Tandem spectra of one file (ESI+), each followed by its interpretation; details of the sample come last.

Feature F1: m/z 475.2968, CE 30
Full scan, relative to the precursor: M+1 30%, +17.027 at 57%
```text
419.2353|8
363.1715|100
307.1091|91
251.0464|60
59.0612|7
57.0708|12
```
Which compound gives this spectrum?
[M+H]+ of C28H43O4P; best candidate, uncertain: bis(2,4-ditert-butylphenyl) hydrogen phosphate, CC(C)(C)c1ccc(OP(=O)(O)Oc2ccc(C(C)(C)C)cc2C(C)(C)C)c(C(C)(C)C)c1. Retention time: 1.8 min.
Chance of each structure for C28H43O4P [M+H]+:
  bis(2,4-ditert-butylphenyl) hydrogen phosphate, CC(C)(C)c1ccc(OP(=O)(O)Oc2ccc(C(C)(C)C)cc2C(C)(C)C)c(C(C)(C)C)c1: 0.59
  other: 0.41
Annotated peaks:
  57.0708: C4H9+
  251.0464: C12H12O4P+
  307.1091: C16H20O4P+ loss of C12H24
  363.1715: C20H28O4P+ loss of C8H16
  419.2353: C24H36O4P+ loss of C4H8

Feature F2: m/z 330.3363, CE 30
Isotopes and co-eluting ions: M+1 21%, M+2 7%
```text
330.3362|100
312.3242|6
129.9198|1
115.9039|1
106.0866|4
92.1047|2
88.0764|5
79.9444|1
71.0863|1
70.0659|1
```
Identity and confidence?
Composition C20H44NO2+; not identified further. Retention time: 1.8 min.
Annotated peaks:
  71.0863: C5H11+
  330.3362: C20H44NO2+ precursor

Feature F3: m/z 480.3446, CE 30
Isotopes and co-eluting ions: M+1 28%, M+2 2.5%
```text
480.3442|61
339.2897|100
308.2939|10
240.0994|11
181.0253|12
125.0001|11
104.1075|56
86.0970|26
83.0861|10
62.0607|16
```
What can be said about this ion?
Ion C24H51NO6P+, likely [M+H]+ of C24H50NO6P; structure open. Class: Glycerophospholipids. Retention time: 1.8 min.
Annotated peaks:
  62.0607: C2H8NO+
  83.0861: C6H11+
  86.0970: C5H12N+
  104.1075: C5H14NO+
  125.0001: C2H6O4P+
  240.0994: C8H19NO5P+
  339.2897: C21H39O3+ loss of C3H12NO3P
  480.3442: C24H51NO6P+ precursor

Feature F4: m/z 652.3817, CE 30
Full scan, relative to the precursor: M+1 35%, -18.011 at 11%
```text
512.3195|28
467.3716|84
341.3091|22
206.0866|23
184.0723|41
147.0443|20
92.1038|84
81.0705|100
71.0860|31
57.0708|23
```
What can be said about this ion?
A weak lead: PS 25:1;O, C31H58NO11P, [M+H]+. Retention time: 1.8 min.

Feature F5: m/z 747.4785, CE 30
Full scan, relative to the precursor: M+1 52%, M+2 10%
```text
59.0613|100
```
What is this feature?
Small ions: 59.0613 C2H7N2+. Tentative formulas, best first: C41H67N2O10+ 0.13. Retention time: 1.8 min.

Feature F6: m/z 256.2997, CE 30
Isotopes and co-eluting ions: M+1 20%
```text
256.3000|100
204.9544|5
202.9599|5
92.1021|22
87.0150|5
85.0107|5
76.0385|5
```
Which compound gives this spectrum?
Best ion formula, uncertain: C17H38N+. Retention time: 1.8 min.

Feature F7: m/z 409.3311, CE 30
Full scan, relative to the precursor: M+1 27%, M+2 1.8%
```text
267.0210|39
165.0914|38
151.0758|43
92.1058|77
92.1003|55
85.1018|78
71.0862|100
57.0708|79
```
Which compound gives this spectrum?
Best ion formula, uncertain: C25H45O4+. Retention time: 1.8 min.
Annotated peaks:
  57.0708: C4H9+
  71.0862: C5H11+
  85.1018: C6H13+
  151.0758: C9H11O2+
  165.0914: C10H13O2+

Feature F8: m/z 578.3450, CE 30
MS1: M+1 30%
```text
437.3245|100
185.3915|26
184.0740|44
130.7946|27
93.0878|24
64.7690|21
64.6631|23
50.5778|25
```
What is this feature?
Best ion formula, uncertain: C28H53NO9P+. Some main peaks are unassigned, so the spectrum may be mixed. Retention time: 1.8 min.

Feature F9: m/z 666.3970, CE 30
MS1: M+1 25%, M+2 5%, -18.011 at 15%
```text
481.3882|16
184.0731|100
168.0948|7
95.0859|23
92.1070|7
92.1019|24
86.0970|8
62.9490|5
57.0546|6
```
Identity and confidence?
Tentative formulas, best first: C32H61NO11P+ 0.67. The first would be C32H60NO11P as [M+H]+. If C32H61NO11P+: fragments: 481.3882 C29H53O5+, 184.0731 C5H15NO4P+, 95.0859 C7H11+, 86.0970 C5H12N+. Retention time: 1.8 min.

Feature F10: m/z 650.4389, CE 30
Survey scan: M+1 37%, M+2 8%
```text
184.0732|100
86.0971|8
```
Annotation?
A weak lead: PC 25:1;O, C33H65NO9P, [M]+. Retention time: 1.8 min.
Annotated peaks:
  86.0971: C5H12N+
  184.0732: C5H15NO4P+

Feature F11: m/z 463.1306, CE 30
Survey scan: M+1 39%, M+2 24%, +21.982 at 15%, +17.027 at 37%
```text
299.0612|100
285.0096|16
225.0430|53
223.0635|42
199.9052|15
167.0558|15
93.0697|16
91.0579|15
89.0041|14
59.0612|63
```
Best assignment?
Best ion formula, uncertain: C23H22F3N2O3S+. Retention time: 1.9 min.
Annotated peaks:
  59.0612: C2H7N2+
  89.0041: C3H2FO2+
  91.0579: C4H11S+
  93.0697: C7H9+
  299.0612: C16H13NO3S+•

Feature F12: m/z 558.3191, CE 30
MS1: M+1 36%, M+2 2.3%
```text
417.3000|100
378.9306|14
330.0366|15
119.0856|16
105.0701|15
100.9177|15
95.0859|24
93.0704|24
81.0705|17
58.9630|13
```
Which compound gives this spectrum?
Best ion formula, uncertain: C28H49NO8P+. Retention time: 1.9 min.
Annotated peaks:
  81.0705: C6H9+
  93.0704: C7H9+
  95.0859: C7H11+
  105.0701: C8H9+
  119.0856: C9H11+
  417.3000: C26H41O4+ loss of C2H8NO4P

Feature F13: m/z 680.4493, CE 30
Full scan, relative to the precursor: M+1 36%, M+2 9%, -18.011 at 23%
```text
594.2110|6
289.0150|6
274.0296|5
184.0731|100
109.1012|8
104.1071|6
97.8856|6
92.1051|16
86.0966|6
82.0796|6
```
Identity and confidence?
A weak lead: PC 26:1;O2, C34H67NO10P, [M]+. Retention time: 1.9 min.
Annotated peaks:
  86.0966: C5H12N+
  104.1071: C5H14NO+
  109.1012: C8H13+
  184.0731: C5H15NO4P+

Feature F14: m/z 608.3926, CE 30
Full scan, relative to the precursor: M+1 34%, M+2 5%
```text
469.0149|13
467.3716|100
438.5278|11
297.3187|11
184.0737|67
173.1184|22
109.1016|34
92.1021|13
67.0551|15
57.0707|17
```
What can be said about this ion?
Composition C30H59NO9P+; not identified further. Retention time: 1.9 min.
Annotated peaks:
  57.0707: C4H9+
  67.0551: C5H7+
  109.1016: C8H13+
  173.1184: C9H17O3+
  184.0737: C5H15NO4P+

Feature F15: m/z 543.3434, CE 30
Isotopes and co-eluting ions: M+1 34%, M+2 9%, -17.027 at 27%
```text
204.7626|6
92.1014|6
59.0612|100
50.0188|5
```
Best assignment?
Best ion formula, uncertain: C31H47N2O6+. Another ion of the same compound would help confirm this. Retention time: 1.9 min.
Annotated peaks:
  59.0612: C2H7N2+

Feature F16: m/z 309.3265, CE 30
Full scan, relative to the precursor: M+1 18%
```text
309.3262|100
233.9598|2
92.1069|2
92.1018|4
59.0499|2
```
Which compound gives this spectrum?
Best ion formula, uncertain: C20H41N2+. Another ion of the same compound would help confirm this. Retention time: 1.9 min.

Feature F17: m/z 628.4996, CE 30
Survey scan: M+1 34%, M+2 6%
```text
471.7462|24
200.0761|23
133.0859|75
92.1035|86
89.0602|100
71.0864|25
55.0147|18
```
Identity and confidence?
Best ion formula, uncertain: C32H70NO10+. Retention time: 1.9 min.
Annotated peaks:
  71.0864: C5H11+
  89.0602: C4H9O2+
  133.0859: C6H13O3+
  200.0761: C5H14NO7+

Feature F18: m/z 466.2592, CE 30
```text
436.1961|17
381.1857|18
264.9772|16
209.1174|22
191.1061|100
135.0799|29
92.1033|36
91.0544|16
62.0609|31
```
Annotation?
Best ion formula, uncertain: C28H36NO5+. Another ion of the same compound would help confirm this. The spectrum may be mixed. Retention time: 1.9 min.

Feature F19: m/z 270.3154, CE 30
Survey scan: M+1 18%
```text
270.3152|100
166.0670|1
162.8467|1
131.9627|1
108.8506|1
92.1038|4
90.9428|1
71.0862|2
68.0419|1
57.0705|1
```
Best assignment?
Composition C18H40N+; not identified further. Retention time: 1.9 min.

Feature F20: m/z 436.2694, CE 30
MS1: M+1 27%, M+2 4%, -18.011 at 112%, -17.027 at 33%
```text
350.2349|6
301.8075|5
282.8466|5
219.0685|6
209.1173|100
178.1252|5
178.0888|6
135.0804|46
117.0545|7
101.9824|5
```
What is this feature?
Likely CC(C)OCC(O)COc1ccc(C(C)(C)c2ccc(OCC(O)CO)cc2)cc1 (C24H34O6, [M+NH4]+). Retention time: 1.9 min.
Chance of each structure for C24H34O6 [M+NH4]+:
  CC(C)OCC(O)COc1ccc(C(C)(C)c2ccc(OCC(O)CO)cc2)cc1: 0.76
  other: 0.24
Annotated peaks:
  117.0545: C5H9O3+
  135.0804: C9H11O+
  209.1173: C12H17O3+
  350.2349: C20H32NO4+ loss of C4H6O2

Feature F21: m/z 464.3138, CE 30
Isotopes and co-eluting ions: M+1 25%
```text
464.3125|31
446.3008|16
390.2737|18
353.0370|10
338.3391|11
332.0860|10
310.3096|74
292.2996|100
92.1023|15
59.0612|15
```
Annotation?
Composition C23H47NO6P+; not identified further. A better scan would help confirm this. Retention time: 2.0 min.

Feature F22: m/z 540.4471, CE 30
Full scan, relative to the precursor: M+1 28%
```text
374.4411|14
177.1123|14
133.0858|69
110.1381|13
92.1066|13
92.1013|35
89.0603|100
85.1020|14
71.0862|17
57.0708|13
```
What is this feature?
Ion C28H62NO8+, likely [M+NH4]+ of C28H58O8; structure open. Retention time: 2.0 min.
Chance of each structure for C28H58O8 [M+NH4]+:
  CCCCCCCCCCCCCCOCCOCCOCCOCCOCCOCCOCCO: 0.49
  other: 0.51
Annotated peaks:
  57.0708: C4H9+
  71.0862: C5H11+
  85.1020: C6H13+

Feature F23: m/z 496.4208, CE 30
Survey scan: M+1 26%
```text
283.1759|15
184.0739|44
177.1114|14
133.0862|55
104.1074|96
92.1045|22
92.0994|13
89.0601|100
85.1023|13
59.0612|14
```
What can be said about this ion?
Small ions: 133.0862 C6H13O3+, 104.1074 C5H14NO+, 89.0601 C4H9O2+, 59.0612 C2H7N2+. Often a marker: 133.0862 (polyethylene glycol unit), 104.1074 (choline), 89.0601 (polyethylene glycol unit); isomers are possible. Retention time: 2.0 min.

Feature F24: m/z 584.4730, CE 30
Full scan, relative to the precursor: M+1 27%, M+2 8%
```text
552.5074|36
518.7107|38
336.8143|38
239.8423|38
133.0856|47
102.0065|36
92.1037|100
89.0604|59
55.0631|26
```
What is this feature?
Ion C30H66NO9+, likely [M+NH4]+ of C30H62O9; structure open. Some main peaks are unassigned, so the spectrum may be mixed. Retention time: 2.0 min.

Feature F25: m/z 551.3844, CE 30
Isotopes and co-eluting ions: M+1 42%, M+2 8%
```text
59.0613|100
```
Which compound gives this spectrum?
Small ions: 59.0613 C2H7N2+. Tentative formulas, best first: C34H51N2O4+ 0.32. Retention time: 2.0 min.

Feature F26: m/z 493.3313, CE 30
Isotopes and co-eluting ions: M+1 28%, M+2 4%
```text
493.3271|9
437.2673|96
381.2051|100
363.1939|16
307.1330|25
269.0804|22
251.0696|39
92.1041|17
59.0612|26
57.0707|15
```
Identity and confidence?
Small ions: 59.0612 C2H7N2+, 57.0707 C4H9+. Tentative formulas, best first: C26H46N4O3P+ 0.38. Retention time: 2.0 min.

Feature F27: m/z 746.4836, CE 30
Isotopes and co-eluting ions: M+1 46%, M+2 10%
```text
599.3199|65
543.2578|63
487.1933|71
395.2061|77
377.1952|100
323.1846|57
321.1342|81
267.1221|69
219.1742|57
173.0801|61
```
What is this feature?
Ion C42H68NO10+, likely [M+NH4]+ of C42H64O10; structure open. Retention time: 2.0 min.

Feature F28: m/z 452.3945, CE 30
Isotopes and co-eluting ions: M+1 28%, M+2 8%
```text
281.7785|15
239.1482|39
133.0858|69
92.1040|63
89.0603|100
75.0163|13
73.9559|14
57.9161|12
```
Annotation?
Ion C24H54NO6+, likely [M+NH4]+ of C24H50O6; structure open. A better scan would help confirm this. Retention time: 2.0 min.
Chance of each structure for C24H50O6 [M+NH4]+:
  CCCCCCCCCCCCCCOCCOCCOCCOCCOCCO: 0.49
  other: 0.51

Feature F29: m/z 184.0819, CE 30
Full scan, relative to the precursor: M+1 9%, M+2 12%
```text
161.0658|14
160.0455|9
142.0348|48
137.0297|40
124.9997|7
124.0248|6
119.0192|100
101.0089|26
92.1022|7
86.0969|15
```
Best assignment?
Likely magnesium adduct ion: MgC7H14NO3+. Retention time: 2.0 min.

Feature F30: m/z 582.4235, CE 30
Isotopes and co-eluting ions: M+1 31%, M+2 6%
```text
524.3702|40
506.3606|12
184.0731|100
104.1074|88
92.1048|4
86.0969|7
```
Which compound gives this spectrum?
Small ions: 104.1074 C5H14NO+, 86.0969 C5H12N+. Often a marker: 104.1074 (choline); isomers are possible. Retention time: 2.0 min.

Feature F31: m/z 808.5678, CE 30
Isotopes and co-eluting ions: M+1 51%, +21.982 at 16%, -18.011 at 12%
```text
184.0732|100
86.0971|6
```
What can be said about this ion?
[M+H]+ of C42H82NO11P; a weak lead is CCCCCCCCCCCCCCCC(=O)OCC(COP(=O)([O-])OCC[N+](C)(C)C)OC(=O)CCCCCCCC1OOC(CCCCCCCC)O1 or something close to it. Retention time: 2.0 min.
Annotated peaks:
  86.0971: C5H12N+
  184.0732: C5H15NO4P+

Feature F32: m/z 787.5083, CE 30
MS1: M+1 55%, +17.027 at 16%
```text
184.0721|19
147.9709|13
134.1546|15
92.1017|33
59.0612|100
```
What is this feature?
Best ion formula, uncertain: C44H71N2O10+. Another ion of the same compound would help confirm this. Retention time: 2.0 min.
Annotated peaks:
  59.0612: C2H7N2+

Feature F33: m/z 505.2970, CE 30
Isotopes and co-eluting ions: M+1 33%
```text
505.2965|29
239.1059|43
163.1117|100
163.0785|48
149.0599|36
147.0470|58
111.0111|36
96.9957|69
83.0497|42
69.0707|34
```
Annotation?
Small ions: 83.0497 C5H7O+, 69.0707 C5H9+. Retention time: 2.0 min.

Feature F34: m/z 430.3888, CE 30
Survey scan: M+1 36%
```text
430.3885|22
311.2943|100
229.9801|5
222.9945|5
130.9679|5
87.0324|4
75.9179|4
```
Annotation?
Best ion formula, uncertain: C25H52NO4+. A better scan would help confirm this. Retention time: 2.0 min.
Annotated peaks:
  311.2943: C20H39O2+ loss of C5H13NO2
  430.3885: C25H52NO4+ precursor

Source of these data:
Species: Homo sapiens
Acquired on: Thermo Q Exactive Orbitrap
Material: cultured CD34+-derived reticulocytes
Method: lipidomics, positive mode
Extract: MeOH:MeCN:H2O (5:3:2)
Title: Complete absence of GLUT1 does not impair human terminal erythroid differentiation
